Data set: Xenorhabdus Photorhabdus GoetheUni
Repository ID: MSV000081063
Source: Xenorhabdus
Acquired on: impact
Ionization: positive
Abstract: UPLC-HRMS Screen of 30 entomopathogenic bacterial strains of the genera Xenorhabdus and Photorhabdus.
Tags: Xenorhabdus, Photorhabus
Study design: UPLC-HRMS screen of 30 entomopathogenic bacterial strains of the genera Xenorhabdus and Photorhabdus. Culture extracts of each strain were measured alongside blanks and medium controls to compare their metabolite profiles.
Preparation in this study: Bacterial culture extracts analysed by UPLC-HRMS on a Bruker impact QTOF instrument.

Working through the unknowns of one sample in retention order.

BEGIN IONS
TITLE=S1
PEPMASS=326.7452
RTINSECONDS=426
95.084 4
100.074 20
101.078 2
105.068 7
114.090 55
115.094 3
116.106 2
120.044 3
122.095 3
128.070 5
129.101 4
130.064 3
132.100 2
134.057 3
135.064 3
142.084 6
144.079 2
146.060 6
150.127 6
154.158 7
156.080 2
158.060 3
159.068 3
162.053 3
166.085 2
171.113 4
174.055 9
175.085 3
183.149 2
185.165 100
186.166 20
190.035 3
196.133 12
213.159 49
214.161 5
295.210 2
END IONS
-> Unassigned.

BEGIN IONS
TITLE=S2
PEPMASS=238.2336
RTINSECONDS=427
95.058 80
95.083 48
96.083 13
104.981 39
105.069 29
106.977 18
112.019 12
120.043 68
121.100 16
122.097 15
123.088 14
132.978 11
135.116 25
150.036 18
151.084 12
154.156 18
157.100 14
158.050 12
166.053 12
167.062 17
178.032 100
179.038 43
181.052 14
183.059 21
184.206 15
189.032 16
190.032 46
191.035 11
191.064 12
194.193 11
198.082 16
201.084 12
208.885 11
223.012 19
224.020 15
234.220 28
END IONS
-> Unassigned.

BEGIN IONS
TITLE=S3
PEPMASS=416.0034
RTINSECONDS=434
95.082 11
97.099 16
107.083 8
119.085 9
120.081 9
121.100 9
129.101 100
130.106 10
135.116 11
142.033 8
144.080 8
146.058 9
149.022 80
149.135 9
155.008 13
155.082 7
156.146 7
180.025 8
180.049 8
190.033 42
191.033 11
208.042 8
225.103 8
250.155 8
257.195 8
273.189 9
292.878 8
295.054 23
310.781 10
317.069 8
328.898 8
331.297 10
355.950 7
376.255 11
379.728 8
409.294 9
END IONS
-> Small ions: 135.116 C10H15+, 97.099 C7H13+.

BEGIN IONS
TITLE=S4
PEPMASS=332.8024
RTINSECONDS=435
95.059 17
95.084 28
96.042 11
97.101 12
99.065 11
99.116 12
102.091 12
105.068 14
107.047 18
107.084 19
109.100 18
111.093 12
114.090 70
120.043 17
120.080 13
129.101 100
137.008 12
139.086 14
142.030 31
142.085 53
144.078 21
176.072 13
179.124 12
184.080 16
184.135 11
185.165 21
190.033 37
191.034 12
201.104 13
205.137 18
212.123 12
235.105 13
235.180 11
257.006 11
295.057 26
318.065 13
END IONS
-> Small ions: 99.116 C7H15+, 97.101 C7H13+.

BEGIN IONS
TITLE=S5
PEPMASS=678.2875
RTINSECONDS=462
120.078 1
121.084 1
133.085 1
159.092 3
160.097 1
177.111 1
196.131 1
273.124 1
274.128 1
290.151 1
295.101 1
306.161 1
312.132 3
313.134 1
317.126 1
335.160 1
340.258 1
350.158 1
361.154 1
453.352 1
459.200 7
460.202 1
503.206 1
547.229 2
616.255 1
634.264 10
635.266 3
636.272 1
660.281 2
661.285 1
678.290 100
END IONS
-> Precursor loses C2H2O to 636.272. Small ions: 121.084 C5H13O3+.

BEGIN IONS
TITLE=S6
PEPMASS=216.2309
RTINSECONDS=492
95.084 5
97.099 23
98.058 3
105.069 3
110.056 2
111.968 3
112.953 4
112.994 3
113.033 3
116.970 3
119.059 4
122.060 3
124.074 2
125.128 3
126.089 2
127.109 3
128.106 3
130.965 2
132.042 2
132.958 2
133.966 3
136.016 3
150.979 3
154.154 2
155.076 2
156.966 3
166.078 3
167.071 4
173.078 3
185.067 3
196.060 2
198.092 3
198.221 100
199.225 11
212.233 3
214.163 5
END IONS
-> Likely formula C13H29NO ([M+H]+, ion C13H30NO+).
Annotated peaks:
  95.084 C7H11+ loss of C6H19NO
  97.099 C7H13+ loss of C6H17NO
  198.221 C13H28N+ loss of H2O

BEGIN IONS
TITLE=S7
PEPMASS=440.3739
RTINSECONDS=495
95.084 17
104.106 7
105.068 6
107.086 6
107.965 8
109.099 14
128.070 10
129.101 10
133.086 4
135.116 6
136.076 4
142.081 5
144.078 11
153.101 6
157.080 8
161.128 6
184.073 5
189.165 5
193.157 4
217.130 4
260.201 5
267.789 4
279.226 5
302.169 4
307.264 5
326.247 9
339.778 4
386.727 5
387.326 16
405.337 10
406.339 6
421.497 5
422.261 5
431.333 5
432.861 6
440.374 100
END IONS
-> Precursor loses H2O + NH3 to 405.337. Small ions: 107.086 C8H11+, 104.106 C5H14NO+. Commonly read as 104.106 (choline), though other structures fit. Formula candidates: C26H50NO4+ 0.32.

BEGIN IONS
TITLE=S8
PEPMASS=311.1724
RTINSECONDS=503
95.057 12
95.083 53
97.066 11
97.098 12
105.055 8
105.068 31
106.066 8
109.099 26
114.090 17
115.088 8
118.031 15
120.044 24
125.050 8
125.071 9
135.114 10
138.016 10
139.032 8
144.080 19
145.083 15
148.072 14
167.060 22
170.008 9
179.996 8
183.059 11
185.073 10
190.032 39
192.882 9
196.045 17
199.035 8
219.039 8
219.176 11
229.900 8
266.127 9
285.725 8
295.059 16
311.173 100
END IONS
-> Small ions: 97.066 C6H9O+.

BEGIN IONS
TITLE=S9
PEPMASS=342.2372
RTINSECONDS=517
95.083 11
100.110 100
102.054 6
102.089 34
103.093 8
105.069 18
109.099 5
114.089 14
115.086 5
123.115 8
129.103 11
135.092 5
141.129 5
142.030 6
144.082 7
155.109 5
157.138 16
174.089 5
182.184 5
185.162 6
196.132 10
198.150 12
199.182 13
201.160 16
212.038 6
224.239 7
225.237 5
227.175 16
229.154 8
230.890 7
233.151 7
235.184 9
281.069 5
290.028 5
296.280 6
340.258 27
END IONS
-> Small ions: 102.054 C4H8NO2+, 100.110 C6H14N+.

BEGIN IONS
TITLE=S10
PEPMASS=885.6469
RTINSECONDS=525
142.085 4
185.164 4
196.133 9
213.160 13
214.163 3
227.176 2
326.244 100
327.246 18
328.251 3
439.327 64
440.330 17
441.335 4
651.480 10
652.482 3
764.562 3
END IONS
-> Likely formula C48H84N8O7 ([M+H]+, ion C48H85N8O7+).
Candidates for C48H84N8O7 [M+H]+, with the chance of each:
  CNC(C(=O)NC(C(=O)N(C)C(C(=O)N(C)C(C(=O)NC(C(=O)N(C)C(C(=O)N(C)C(C(=O)NCCc1ccccc1)C(C)C)C(C)C)C(C)C)C(C)C)C(C)C)C(C)C)C(C)C: 0.19
  CNC(C(=O)NC(C(=O)N(C)C(C(=O)N(C)C(C(=O)N(C)C(C(=O)NC(C(=O)N(C)C(C(=O)NCCc1ccccc1)C(C)C)C(C)C)C(C)C)C(C)C)C(C)C)C(C)C)C(C)C (in silico): 0.16
  other: 0.65
Annotated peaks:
  142.085 C7H12NO2+
  185.164 C10H21N2O+
  196.133 C11H18NO2+

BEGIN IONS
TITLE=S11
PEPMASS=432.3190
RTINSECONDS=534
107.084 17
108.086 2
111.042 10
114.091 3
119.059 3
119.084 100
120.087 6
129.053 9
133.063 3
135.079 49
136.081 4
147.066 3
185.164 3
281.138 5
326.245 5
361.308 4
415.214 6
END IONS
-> Formula candidates: C25H42N3O3+ 0.22.

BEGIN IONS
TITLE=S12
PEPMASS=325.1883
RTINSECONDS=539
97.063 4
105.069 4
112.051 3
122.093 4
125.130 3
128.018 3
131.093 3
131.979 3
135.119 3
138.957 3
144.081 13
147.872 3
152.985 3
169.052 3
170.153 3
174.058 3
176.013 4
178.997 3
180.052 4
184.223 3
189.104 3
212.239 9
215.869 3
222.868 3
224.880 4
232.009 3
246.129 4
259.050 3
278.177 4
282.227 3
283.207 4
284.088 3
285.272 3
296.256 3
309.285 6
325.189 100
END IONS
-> Small ions: 125.130 C9H17+, 105.069 C8H9+.

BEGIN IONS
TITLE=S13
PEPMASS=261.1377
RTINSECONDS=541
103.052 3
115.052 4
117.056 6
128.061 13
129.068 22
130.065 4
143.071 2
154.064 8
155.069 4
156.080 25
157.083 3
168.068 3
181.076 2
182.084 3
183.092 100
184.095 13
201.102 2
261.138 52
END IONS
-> [M+H]+ of C18H16N2; a weak lead is 2,5-dibenzylpyrazine, c1ccc(Cc2cnc(Cc3ccccc3)cn2)cc1 or something close to it.
Candidates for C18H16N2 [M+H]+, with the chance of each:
  2,5-dibenzylpyrazine, c1ccc(Cc2cnc(Cc3ccccc3)cn2)cc1: 0.24
  4,6-dibenzylpyrimidine, c1ccc(Cc2cc(Cc3ccccc3)ncn2)cc1: 0.04
  other: 0.72
Annotated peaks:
  129.068 C10H9+ loss of C8H8N2
  154.064 C11H8N+ loss of C7H9N
  156.080 C11H10N+ loss of C7H7N
  183.092 C12H11N2+ loss of C6H6
  261.138 C18H17N2+ (precursor)

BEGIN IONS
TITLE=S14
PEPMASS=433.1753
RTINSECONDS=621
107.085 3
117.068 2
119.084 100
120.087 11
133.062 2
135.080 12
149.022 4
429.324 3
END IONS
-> Formula candidates: C25H25N2O5+ 0.09.

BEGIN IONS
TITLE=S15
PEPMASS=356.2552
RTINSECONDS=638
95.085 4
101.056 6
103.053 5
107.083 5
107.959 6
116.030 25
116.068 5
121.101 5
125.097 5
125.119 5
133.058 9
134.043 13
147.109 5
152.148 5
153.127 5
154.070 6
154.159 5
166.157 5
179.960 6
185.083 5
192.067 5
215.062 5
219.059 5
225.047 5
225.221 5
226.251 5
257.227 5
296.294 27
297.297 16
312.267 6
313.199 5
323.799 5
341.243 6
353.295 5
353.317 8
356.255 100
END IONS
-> The ion is C21H35NNaO2+. This ion alone may not settle the call.
